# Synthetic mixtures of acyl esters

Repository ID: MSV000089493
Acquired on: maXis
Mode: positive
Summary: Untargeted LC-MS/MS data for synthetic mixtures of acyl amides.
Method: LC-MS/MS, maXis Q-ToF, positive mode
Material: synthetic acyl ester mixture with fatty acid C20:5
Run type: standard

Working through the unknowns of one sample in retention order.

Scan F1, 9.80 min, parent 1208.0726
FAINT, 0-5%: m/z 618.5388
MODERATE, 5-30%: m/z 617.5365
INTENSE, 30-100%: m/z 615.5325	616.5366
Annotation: Ion formula probably C76H144NaO8+. Another ion of the same compound would help confirm this. Much of the strong signal is not assigned to this ion.

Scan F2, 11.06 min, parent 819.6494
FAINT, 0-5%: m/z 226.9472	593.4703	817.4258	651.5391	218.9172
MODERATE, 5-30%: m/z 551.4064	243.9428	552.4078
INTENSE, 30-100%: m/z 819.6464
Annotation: Ion formula probably C53H87O6+.

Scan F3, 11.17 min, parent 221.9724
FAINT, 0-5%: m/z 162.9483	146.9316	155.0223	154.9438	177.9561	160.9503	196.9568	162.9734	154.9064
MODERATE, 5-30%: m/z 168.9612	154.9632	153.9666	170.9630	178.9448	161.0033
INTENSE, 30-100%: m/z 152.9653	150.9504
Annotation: Likely inorganic or metal-containing ion.

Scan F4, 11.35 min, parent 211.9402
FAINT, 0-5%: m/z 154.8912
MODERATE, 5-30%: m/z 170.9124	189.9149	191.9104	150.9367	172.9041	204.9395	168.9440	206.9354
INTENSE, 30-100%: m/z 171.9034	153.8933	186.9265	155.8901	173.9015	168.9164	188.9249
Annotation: Likely inorganic or metal-containing ion.
